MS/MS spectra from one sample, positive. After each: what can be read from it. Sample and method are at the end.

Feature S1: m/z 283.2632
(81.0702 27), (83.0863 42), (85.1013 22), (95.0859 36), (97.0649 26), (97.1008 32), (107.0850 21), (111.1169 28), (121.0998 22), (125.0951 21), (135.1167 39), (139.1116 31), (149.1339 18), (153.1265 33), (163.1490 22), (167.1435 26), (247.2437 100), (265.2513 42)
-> The ion is C18H35O2+. Retention 5.3 min.

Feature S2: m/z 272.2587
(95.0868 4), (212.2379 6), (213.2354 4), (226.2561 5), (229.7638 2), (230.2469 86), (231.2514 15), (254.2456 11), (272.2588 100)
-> The ion is C16H34NO2+. A better scan would help confirm this. Retention 4.8 min.

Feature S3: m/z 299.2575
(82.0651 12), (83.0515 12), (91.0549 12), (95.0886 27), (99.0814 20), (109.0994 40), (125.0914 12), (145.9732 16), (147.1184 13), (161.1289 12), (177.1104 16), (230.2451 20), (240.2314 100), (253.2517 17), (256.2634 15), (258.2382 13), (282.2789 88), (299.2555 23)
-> The ion is C18H35O3+. A better scan would help confirm this. Some main peaks are unassigned, so the spectrum may be mixed. Retention 5.4 min.

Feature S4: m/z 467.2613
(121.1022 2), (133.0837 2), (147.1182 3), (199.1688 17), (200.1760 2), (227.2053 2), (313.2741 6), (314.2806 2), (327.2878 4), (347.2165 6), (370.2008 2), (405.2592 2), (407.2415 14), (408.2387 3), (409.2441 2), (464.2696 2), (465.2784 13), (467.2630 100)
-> Ion formula probably C23H40NaO8+. Retention 4.8 min.

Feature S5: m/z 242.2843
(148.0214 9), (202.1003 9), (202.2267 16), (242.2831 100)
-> The ion is C16H36N+. Retention 4.7 min.

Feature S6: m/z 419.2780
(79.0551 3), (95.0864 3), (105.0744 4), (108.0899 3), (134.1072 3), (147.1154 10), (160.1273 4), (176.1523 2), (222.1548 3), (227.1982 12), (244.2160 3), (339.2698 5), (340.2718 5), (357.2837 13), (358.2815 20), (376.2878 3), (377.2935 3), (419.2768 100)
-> Ion formula probably C23H40NaO5+. This ion alone may not settle the call. Retention 5.2 min.

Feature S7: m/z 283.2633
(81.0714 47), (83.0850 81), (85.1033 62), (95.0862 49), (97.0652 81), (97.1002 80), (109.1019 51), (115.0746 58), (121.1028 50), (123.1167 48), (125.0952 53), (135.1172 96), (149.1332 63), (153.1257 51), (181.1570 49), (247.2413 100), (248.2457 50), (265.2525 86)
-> The ion is C18H35O2+. A better scan would help confirm this. Retention 5.3 min.

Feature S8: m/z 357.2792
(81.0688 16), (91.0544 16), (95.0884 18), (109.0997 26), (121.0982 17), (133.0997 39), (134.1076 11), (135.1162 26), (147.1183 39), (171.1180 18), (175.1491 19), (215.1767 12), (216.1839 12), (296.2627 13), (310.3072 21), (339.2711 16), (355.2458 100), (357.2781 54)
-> The ion is C24H37O2+. A better scan would help confirm this. Retention 5.3 min.

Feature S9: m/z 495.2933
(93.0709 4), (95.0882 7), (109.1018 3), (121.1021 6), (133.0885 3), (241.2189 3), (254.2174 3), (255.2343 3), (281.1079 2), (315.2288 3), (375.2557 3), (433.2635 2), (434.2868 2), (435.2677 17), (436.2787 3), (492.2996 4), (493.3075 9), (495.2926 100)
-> Ion formula probably C25H44NaO8+. A better scan would help confirm this. Retention 5.4 min.

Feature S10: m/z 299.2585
(81.0712 31), (83.0870 27), (97.1003 23) (C7H13+), (109.1019 27) (C8H13+), (111.1155 15), (123.1143 22), (125.1330 17) (C9H17+), (141.1277 100) (C9H17O+), (147.1167 15) (C11H15+), (179.1802 17) (C13H23+), (240.2329 22), (245.2269 38) (C18H29+ (loss of 3 H2O)), (253.2532 41) (C17H33O+ (loss of CH2O2)), (254.2555 17), (263.2348 27), (281.2497 15), (282.2803 63), (299.2566 84) (precursor)
-> The ion is C18H35O3+. A better scan would help confirm this. Retention 5.5 min.

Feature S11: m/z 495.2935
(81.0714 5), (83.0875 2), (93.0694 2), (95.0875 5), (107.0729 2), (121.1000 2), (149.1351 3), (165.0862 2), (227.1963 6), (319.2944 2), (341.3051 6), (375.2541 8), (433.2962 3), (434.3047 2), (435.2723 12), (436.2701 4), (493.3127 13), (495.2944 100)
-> Ion formula probably C25H44NaO8+. Retention 5.4 min.

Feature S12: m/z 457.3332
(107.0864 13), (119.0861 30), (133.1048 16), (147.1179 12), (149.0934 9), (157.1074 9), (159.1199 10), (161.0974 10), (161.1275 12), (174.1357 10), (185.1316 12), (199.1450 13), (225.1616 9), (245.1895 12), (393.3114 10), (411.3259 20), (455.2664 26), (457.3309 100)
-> The ion is C29H45O4+. A better scan would help confirm this. Retention 4.8 min.

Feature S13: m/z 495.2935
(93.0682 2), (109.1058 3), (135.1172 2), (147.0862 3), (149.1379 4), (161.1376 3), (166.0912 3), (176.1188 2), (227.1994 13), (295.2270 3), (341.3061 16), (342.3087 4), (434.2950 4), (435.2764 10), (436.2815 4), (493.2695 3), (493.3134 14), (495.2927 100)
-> Ion formula probably C25H44NaO8+. A better scan would help confirm this. Retention 5.5 min.

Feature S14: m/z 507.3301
(89.0651 1), (123.1191 1), (133.0868 3), (142.0612 2), (149.1346 1), (155.0672 2) (C6H12NaO3+), (166.0863 1), (171.0648 2) (C8H11O4+), (177.1092 1), (199.0969 1) (C10H15O4+), (227.2012 16) (C14H27O2+), (228.2007 1), (243.1208 1) (C10H20NaO5+), (356.1749 1), (381.1860 2), (421.2197 2) (C21H34NaO7+ (loss of C6H14)), (505.2833 1), (507.3297 100) (precursor)
-> C27H48NaO7+; most likely C27H48O7 as [M+Na]+. No structure assigned. This ion alone may not settle the call. Retention 5.2 min.

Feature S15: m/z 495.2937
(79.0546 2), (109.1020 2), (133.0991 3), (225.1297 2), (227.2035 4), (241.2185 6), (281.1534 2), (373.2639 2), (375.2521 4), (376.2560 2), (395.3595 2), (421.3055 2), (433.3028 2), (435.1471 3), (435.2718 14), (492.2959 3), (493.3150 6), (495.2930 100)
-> Ion formula probably C25H44NaO8+. A better scan would help confirm this. Retention 5.4 min.

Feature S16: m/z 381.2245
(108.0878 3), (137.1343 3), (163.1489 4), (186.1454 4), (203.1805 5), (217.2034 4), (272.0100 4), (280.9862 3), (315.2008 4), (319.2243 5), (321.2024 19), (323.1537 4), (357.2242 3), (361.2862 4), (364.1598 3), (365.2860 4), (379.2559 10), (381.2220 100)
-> Mass differences fit C2H4O2 to 321.2024. Retention 4.7 min.

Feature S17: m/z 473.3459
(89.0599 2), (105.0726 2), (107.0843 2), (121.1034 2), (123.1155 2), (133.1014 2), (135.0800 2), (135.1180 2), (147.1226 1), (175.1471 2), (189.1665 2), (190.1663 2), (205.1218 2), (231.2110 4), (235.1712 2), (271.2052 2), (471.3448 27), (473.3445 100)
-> By mass alone: 133.1014 C10H13+, 89.0599 C4H9O2+. Retention 5.3 min.

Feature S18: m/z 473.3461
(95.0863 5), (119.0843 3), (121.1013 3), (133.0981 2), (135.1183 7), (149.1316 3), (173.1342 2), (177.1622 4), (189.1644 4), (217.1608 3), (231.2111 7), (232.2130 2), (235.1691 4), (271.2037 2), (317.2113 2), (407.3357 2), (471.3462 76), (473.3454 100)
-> Ion formula probably C24H50NaO7+. This ion alone may not settle the call. Retention 5.3 min.

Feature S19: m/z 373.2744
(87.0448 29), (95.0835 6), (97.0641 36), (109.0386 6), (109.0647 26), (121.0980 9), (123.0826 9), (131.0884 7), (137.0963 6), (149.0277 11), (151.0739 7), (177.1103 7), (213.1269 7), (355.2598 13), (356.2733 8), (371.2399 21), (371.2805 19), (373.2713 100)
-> By mass alone: 137.0963 C9H13O+, 109.0647 C7H9O+. Retention 4.8 min.

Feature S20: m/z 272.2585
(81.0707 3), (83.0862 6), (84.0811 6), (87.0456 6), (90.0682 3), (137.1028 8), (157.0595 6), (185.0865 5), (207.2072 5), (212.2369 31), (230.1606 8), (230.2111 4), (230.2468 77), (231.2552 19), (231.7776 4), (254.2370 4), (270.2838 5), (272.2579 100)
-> The ion is C16H34NO2+. A better scan would help confirm this. Retention 4.8 min.

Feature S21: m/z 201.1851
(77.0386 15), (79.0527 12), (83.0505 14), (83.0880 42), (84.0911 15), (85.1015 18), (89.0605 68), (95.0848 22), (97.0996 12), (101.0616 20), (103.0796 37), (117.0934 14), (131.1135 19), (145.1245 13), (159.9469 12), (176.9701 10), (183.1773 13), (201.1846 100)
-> The ion is C12H25O2+. Retention 5.2 min.

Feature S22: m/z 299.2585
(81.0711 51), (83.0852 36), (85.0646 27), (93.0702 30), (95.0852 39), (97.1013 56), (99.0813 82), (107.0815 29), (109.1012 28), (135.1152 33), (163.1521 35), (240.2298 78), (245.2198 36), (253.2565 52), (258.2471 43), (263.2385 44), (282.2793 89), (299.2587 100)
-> The ion is C18H35O3+. Some main peaks are unassigned, so the spectrum may be mixed. Retention 5.4 min.

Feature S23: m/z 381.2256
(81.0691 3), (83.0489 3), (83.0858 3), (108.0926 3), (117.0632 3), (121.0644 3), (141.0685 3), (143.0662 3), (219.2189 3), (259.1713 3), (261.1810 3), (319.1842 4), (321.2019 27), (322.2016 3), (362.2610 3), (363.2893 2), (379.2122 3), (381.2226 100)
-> By mass alone: 83.0858 C6H11+, 83.0489 C5H7O+. Retention 4.7 min.

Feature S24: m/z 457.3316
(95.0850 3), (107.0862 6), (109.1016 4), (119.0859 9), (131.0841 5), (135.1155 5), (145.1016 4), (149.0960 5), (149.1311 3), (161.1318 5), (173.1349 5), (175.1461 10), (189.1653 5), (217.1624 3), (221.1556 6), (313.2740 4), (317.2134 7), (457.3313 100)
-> The ion is C29H45O4+. Retention 4.7 min.

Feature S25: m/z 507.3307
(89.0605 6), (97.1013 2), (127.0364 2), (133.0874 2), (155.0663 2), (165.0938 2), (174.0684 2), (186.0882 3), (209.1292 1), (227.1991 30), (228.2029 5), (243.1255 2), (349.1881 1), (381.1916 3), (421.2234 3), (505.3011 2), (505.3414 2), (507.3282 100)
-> Ion formula probably C27H48NaO7+. This ion alone may not settle the call. Retention 5.2 min.

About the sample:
Source: Homo sapiens
MS platform: maXis
Material: feces (swab extract)
Extract: 90% ethanol
Project: AMG 500 09202016
